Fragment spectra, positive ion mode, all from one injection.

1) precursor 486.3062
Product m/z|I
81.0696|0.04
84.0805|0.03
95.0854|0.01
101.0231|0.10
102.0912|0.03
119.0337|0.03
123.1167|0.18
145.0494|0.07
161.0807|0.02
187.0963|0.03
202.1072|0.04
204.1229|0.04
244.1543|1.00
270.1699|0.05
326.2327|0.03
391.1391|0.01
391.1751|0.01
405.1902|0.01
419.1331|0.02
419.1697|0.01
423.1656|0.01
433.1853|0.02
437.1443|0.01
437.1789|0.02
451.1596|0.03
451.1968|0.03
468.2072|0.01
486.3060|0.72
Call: Best ion formula, uncertain: C25H44NO8+. Estimated probability 0.73. Elutes at 384 s.
Chance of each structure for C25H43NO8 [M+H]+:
  CC(C)OC(=O)CCC(=O)OCCN1C(C)(C)CC(OC(=O)CCC(=O)OC(C)C)CC1(C)C (in silico) 0.11
  not listed 0.89
Fragment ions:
  486.3060 = precursor
  270.1699 = C14H24NO4+
  244.1543 = C12H22NO4+
  204.1229 = C9H18NO4+
  202.1072 = C9H16NO4+
  145.0494 = C6H9O4+
  123.1167 = C9H15+
  101.0231 = C4H5O3+
  81.0696 = C6H9+

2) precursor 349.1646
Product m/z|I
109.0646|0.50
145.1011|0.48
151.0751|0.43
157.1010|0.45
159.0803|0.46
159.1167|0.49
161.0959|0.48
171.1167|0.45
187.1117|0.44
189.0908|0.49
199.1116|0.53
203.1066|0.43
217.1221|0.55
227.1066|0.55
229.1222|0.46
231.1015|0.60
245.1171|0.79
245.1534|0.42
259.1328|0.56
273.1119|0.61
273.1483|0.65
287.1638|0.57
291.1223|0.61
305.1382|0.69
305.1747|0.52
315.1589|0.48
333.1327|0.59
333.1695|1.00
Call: Ion formula C19H25O6+; adduct and structure open. Estimated probability 0.99. Elutes at 384 s.
Fragment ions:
  333.1327 = C18H21O6+ (CH4 lost)
  305.1747 = C18H25O4+ (CO2 lost)
  305.1382 = C17H21O5+ (C2H4O lost)
  291.1223 = C16H19O5+ (C3H6O lost)
  287.1638 = C18H23O3+ (CH2O3 lost)
  273.1483 = C17H21O3+ (C2H4O3 lost)
  273.1119 = C16H17O4+ (C3H8O2 lost)
  259.1328 = C16H19O3+ (C3H6O3 lost)
  245.1534 = C16H21O2+
  245.1171 = C15H17O3+
  231.1015 = C14H15O3+
  229.1222 = C15H17O2+
  227.1066 = C15H15O2+
  217.1221 = C14H17O2+
  203.1066 = C13H15O2+
  199.1116 = C14H15O+
  189.0908 = C12H13O2+
  187.1117 = C13H15O+
  171.1167 = C13H15+
  161.0959 = C11H13O+
  159.1167 = C12H15+
  159.0803 = C11H11O+
  157.1010 = C12H13+
  151.0751 = C9H11O2+
  145.1011 = C11H13+
  109.0646 = C7H9O+

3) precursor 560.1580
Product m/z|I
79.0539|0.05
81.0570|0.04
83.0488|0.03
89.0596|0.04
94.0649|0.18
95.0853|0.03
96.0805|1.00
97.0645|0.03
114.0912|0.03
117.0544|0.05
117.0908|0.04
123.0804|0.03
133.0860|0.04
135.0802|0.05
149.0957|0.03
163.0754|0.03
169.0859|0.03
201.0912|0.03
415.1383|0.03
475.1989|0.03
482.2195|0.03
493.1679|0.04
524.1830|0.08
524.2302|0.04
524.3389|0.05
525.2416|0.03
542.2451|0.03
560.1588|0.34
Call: Formula candidates: C27H30NO10S+, score 0.12. Fragments with one fitting formula: 96.0805 C6H10N+, 94.0649 C6H8N+. Elutes at 384 s.

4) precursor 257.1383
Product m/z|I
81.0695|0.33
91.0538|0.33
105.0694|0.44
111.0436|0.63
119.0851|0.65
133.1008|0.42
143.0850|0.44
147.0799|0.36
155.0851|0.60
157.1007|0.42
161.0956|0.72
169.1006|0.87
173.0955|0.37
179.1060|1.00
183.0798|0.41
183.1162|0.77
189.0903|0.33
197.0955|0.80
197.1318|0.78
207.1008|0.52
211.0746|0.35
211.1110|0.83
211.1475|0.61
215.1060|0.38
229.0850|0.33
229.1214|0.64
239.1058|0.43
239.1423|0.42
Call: Ion C13H21O5+, likely [M+H]+ of C13H20O5; structure open. Estimated probability 0.74. Elutes at 360 s.
Fragment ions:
  207.1008 = C12H15O3+ (CH6O2 lost)
  189.0903 = C12H13O2+ (CH8O3 lost)
  179.1060 = C11H15O2+ (C2H6O3 lost)
  173.0955 = C12H13O+ (CH8O4 lost)
  161.0956 = C11H13O+ (C2H8O4 lost)
  157.1007 = C12H13+
  155.0851 = C12H11+
  147.0799 = C10H11O+
  143.0850 = C11H11+
  133.1008 = C10H13+
  119.0851 = C9H11+
  111.0436 = C6H7O2+
  105.0694 = C8H9+
  91.0538 = C7H7+
  81.0695 = C6H9+

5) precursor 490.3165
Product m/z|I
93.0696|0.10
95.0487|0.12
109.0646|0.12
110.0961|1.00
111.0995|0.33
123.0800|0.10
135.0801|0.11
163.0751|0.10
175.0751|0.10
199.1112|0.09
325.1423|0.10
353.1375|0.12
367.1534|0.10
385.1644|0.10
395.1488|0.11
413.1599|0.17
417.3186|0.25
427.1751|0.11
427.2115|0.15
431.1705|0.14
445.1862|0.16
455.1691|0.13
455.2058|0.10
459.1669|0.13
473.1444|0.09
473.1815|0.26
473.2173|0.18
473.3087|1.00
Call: Ion formula C28H44NO6+; adduct and structure open. A better scan would help confirm this. Much of the strong signal is not assigned to this ion. Elutes at 364 s.

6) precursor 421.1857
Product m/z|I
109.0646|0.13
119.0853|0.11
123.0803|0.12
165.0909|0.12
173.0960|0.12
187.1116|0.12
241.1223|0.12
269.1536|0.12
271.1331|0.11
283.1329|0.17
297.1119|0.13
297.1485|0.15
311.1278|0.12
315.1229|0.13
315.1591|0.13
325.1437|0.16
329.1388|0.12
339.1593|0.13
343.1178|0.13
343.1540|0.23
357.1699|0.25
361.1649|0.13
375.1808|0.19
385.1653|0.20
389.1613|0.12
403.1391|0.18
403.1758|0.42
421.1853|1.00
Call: Ion C22H29O8+, likely [M+H]+ of C22H28O8; structure open. Estimated probability 0.84. Elutes at 365 s.
Fragment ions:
  421.1853 = precursor
  361.1649 = C20H25O6+ (C2H4O2 lost)
  357.1699 = C21H25O5+ (CH2O2 + H2O lost)
  343.1540 = C20H23O5+ (C2H6O3 lost)
  343.1178 = C19H19O6+ (C3H10O2 lost)
  339.1593 = C21H23O4+ (CH6O4 lost)
  329.1388 = C19H21O5+ (C3H8O3 lost)
  325.1437 = C20H21O4+ (C2H8O4 lost)
  315.1591 = C19H23O4+
  315.1229 = C18H19O5+
  311.1278 = C19H19O4+
  297.1485 = C19H21O3+
  283.1329 = C18H19O3+
  271.1331 = C17H19O3+
  269.1536 = C18H21O2+
  241.1223 = C16H17O2+
  187.1116 = C13H15O+
  173.0960 = C12H13O+
  165.0909 = C10H13O2+
  123.0803 = C8H11O+
  119.0853 = C9H11+
  109.0646 = C7H9O+

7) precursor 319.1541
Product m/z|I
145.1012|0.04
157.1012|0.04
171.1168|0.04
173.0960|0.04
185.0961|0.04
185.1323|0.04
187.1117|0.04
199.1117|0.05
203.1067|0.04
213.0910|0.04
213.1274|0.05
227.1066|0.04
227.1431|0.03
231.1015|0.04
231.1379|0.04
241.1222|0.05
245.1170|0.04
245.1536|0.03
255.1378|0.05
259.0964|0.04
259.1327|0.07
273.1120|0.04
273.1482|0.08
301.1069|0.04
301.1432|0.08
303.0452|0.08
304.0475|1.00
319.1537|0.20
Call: Ion formula C18H23O5+; adduct and structure open. Elutes at 365 s.

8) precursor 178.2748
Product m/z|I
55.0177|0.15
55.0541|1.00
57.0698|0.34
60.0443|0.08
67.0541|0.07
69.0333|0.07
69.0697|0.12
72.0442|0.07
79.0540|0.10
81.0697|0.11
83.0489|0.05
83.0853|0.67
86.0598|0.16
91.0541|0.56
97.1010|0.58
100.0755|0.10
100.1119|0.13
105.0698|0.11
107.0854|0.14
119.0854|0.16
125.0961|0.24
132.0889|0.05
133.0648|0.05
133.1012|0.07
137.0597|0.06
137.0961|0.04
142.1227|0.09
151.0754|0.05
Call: Not annotated. Elutes at 382 s.

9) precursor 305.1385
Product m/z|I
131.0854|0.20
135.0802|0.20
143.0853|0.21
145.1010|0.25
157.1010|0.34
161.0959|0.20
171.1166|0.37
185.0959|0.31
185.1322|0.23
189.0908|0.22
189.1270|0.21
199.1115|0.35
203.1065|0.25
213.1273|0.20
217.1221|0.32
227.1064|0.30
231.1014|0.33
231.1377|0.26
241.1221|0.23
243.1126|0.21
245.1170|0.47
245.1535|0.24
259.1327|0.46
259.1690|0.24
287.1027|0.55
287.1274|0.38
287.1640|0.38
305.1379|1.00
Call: Ion formula C17H21O5+; adduct and structure open. Estimated probability 1.00. Elutes at 381 s.
Fragment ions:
  305.1379 = precursor
  287.1274 = C17H19O4+ (H2O lost)
  259.1327 = C16H19O3+ (CH2O2 lost)
  245.1170 = C15H17O3+ (C2H4O2 lost)
  241.1221 = C16H17O2+ (CH2O2 + H2O lost)
  231.1377 = C15H19O2+ (C2H2O3 lost)
  231.1014 = C14H15O3+ (C3H6O2 lost)
  227.1064 = C15H15O2+ (C2H6O3 lost)
  217.1221 = C14H17O2+ (C3H4O3 lost)
  213.1273 = C15H17O+ (C2H4O4 lost)
  203.1065 = C13H15O2+
  199.1115 = C14H15O+
  189.1270 = C13H17O+
  189.0908 = C12H13O2+
  185.1322 = C14H17+
  185.0959 = C13H13O+
  171.1166 = C13H15+
  161.0959 = C11H13O+
  157.1010 = C12H13+
  145.1010 = C11H13+
  143.0853 = C11H11+
  135.0802 = C9H11O+
  131.0854 = C10H11+

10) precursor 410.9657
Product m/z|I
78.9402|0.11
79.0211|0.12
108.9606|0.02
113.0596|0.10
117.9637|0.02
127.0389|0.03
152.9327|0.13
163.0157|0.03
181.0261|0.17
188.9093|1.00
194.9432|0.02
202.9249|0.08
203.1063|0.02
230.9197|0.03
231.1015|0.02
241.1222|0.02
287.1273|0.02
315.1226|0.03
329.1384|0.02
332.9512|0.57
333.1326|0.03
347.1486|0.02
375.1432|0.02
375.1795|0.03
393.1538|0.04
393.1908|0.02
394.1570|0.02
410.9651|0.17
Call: Reads as inorganic or metal-containing ion. Estimated probability 0.80. Elutes at 353 s.

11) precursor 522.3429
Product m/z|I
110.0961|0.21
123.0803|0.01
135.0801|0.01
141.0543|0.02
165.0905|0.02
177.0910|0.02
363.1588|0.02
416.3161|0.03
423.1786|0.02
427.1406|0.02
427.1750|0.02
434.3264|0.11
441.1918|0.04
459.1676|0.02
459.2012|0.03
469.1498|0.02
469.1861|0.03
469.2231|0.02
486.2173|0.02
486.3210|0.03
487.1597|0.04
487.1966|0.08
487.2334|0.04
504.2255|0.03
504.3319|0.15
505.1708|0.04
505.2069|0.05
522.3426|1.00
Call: Formula candidates: C29H48NO7+, score 0.89. The first would be C29H47NO7 as [M+H]+. Assuming C29H48NO7+: main product ions: 504.3319 C29H46NO6+, 486.3210 C29H44NO5+, 434.3264 C26H44NO4+, 416.3161 C26H42NO3+, 177.0910 C11H13O2+, 165.0905 C10H13O2+, 141.0543 C7H9O3+, 135.0801 C9H11O+, 123.0803 C8H11O+, 110.0961 C7H12N+. Mass differences fit H2O to 504.3319, 2 H2O to 486.3210. Elutes at 360 s.

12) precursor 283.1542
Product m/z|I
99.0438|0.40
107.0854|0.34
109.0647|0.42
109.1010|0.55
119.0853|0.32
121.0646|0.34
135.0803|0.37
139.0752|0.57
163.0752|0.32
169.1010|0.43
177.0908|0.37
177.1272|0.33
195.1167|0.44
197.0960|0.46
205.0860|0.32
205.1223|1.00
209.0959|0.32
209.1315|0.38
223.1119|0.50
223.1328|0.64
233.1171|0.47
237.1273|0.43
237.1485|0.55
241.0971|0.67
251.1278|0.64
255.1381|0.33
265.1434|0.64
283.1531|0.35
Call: Ion C15H23O5+, likely [M+H]+ of C15H22O5; structure open. Estimated probability 0.85. Elutes at 360 s.
Chance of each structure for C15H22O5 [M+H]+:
  artemisinin, CC1CCC2C(C)C(=O)OC3OC4(C)CCC1C32OO4 0.44
  CC1CCC2CC(=O)OC3(C)OC4(C)CCC1C23OO4 0.06
  CCC1C(=O)OC2OC3(C)CCC4CCCC1C42OO3 0.05
  3,4-dimethyl-5-carboxypropyl-2-furanpentanoic acid, Cc1c(CCCCC(=O)O)oc(CCCC(=O)O)c1C 0.04
  Mitibetaimol E, CC1(C)C=CC(=O)C2(C)OC2C(O)CC2(C)OC2C1O 0.03
  not listed 0.38
Fragment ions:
  283.1531 = precursor
  265.1434 = C15H21O4+ (H2O lost)
  251.1278 = C14H19O4+ (CH4O lost)
  237.1485 = C14H21O3+ (CH2O2 lost)
  233.1171 = C14H17O3+ (CH6O2 lost)
  223.1328 = C13H19O3+ (C2H4O2 lost)
  205.1223 = C13H17O2+ (C2H6O3 lost)
  205.0860 = C12H13O3+ (C3H10O2 lost)
  197.0960 = C14H13O+ (CH10O4 lost)
  177.1272 = C12H17O+
  177.0908 = C11H13O2+
  169.1010 = C13H13+
  163.0752 = C10H11O2+
  139.0752 = C8H11O2+
  135.0803 = C9H11O+
  121.0646 = C8H9O+
  119.0853 = C9H11+
  109.1010 = C8H13+
  109.0647 = C7H9O+
  107.0854 = C8H11+
  99.0438 = C5H7O2+

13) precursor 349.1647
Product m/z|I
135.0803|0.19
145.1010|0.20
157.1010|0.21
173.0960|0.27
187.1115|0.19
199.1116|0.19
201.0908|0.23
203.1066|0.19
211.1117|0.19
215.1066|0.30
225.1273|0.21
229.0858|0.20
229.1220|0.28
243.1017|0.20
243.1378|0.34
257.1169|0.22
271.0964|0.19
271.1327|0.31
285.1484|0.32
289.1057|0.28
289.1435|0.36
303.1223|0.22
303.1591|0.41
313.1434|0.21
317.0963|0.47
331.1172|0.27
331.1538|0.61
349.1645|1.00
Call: Ion C19H25O6+, likely [M+H]+ of C19H24O6; structure open. Estimated probability 0.70. Elutes at 359 s.
Fragment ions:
  349.1645 = precursor
  331.1538 = C19H23O5+ (H2O lost)
  313.1434 = C19H21O4+ (2 H2O lost)
  303.1591 = C18H23O4+ (CH2O2 lost)
  303.1223 = C17H19O5+ (C2H6O lost)
  289.1435 = C17H21O4+ (C2H4O2 lost)
  289.1057 = C16H17O5+ (C3H8O lost)
  285.1484 = C18H21O3+ (CH2O2 + H2O lost)
  271.1327 = C17H19O3+ (C2H6O3 lost)
  271.0964 = C16H15O4+ (C3H10O2 lost)
  257.1169 = C16H17O3+ (C3H8O3 lost)
  243.1378 = C16H19O2+
  243.1017 = C15H15O3+
  229.1220 = C15H17O2+
  229.0858 = C14H13O3+
  225.1273 = C16H17O+
  215.1066 = C14H15O2+
  211.1117 = C15H15O+
  203.1066 = C13H15O2+
  201.0908 = C13H13O2+
  199.1116 = C14H15O+
  187.1115 = C13H15O+
  173.0960 = C12H13O+
  157.1010 = C12H13+
  145.1010 = C11H13+
  135.0803 = C9H11O+

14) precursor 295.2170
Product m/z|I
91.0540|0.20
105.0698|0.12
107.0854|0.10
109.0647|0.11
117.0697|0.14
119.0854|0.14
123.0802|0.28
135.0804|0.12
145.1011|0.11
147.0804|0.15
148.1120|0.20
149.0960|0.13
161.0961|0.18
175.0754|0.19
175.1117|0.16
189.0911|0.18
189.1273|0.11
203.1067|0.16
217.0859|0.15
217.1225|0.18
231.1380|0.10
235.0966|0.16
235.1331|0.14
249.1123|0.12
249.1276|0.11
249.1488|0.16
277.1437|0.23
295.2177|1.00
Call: Ion formula C20H27N2+; adduct and structure open. A better scan would help confirm this. Elutes at 353 s.

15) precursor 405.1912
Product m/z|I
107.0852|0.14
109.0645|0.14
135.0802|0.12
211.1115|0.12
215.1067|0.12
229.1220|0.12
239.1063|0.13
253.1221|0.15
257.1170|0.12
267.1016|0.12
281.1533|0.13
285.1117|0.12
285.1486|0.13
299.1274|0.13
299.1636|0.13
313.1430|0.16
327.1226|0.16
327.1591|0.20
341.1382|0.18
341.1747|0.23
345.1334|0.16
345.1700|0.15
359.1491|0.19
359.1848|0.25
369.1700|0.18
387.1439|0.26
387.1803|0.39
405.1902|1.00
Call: Ion C22H29O7+, likely [M+H]+ of C22H28O7; structure open. Class: Prenol lipids. Estimated probability 0.84. Elutes at 380 s.
Fragment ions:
  405.1902 = precursor
  387.1803 = C22H27O6+ (H2O lost)
  369.1700 = C22H25O5+ (2 H2O lost)
  359.1848 = C21H27O5+ (CH2O2 lost)
  359.1491 = C20H23O6+ (C2H6O lost)
  345.1700 = C20H25O5+ (C2H4O2 lost)
  345.1334 = C19H21O6+ (C3H8O lost)
  341.1747 = C21H25O4+ (CH2O2 + H2O lost)
  341.1382 = C20H21O5+ (C2H8O2 lost)
  327.1591 = C20H23O4+ (C2H6O3 lost)
  327.1226 = C19H19O5+ (C3H10O2 lost)
  313.1430 = C19H21O4+ (C3H8O3 lost)
  299.1636 = C19H23O3+
  299.1274 = C18H19O4+
  285.1486 = C18H21O3+
  285.1117 = C17H17O4+
  281.1533 = C19H21O2+
  257.1170 = C16H17O3+
  253.1221 = C17H17O2+
  239.1063 = C16H15O2+
  229.1220 = C15H17O2+
  215.1067 = C14H15O2+
  211.1115 = C15H15O+
  135.0802 = C9H11O+
  109.0645 = C7H9O+
  107.0852 = C8H11+

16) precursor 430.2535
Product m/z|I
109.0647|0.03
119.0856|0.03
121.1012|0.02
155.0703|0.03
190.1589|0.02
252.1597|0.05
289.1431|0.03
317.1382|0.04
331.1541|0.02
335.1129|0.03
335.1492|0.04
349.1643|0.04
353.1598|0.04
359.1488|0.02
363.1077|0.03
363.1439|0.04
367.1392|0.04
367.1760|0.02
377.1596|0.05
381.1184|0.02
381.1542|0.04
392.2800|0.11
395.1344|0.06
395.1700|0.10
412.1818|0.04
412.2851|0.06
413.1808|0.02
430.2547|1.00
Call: Fragments with one fitting formula: 155.0703 C8H11O3+, 121.1012 C9H13+, 119.0856 C9H11+, 109.0647 C7H9O+. Elutes at 358 s.

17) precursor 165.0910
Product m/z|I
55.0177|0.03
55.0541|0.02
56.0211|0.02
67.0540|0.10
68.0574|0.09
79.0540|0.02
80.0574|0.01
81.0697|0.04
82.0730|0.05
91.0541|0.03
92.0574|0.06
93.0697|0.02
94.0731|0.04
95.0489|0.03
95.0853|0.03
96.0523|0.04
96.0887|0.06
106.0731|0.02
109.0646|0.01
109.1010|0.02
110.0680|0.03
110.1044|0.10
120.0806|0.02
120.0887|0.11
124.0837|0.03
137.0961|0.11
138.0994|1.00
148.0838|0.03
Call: Best ion formula, uncertain: C10H13O2+. Much of the strong signal is not assigned to this ion. Elutes at 386 s.

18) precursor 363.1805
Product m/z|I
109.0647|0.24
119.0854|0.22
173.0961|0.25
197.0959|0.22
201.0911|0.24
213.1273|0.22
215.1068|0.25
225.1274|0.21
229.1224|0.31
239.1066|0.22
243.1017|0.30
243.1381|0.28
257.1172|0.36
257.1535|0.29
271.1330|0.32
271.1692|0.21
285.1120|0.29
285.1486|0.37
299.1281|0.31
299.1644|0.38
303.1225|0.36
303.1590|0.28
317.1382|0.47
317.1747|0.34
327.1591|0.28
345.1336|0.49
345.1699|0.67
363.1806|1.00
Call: Ion C20H27O6+, likely [M+H]+ of C20H26O6; structure open. Estimated probability 0.88. Elutes at 361 s.
Fragment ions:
  363.1806 = precursor
  345.1699 = C20H25O5+ (H2O lost)
  327.1591 = C20H23O4+ (2 H2O lost)
  317.1747 = C19H25O4+ (CH2O2 lost)
  317.1382 = C18H21O5+ (C2H6O lost)
  303.1590 = C18H23O4+ (C2H4O2 lost)
  303.1225 = C17H19O5+ (C3H8O lost)
  299.1644 = C19H23O3+ (CH2O2 + H2O lost)
  299.1281 = C18H19O4+ (C2H8O2 lost)
  285.1486 = C18H21O3+ (C2H6O3 lost)
  285.1120 = C17H17O4+ (C3H10O2 lost)
  271.1692 = C18H23O2+ (C2H4O4 lost)
  271.1330 = C17H19O3+ (C3H8O3 lost)
  257.1535 = C17H21O2+
  257.1172 = C16H17O3+
  243.1381 = C16H19O2+
  243.1017 = C15H15O3+
  229.1224 = C15H17O2+
  225.1274 = C16H17O+
  215.1068 = C14H15O2+
  213.1273 = C15H17O+
  201.0911 = C13H13O2+
  197.0959 = C14H13O+
  173.0961 = C12H13O+
  119.0854 = C9H11+
  109.0647 = C7H9O+

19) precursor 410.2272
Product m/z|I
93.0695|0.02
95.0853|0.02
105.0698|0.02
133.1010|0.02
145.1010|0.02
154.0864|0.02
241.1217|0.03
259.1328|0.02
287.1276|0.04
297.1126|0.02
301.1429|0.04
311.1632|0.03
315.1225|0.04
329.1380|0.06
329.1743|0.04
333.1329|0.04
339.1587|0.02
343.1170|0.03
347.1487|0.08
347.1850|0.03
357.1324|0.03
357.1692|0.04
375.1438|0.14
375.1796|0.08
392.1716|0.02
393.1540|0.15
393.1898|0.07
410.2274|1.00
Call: Fragments with one fitting formula: 154.0864 C8H12NO2+, 145.1010 C11H13+, 133.1010 C10H13+, 105.0698 C8H9+, 95.0853 C7H11+, 93.0695 C7H9+. Elutes at 364 s.

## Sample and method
MS platform: Orbitrap Fusion Lumos
Sample: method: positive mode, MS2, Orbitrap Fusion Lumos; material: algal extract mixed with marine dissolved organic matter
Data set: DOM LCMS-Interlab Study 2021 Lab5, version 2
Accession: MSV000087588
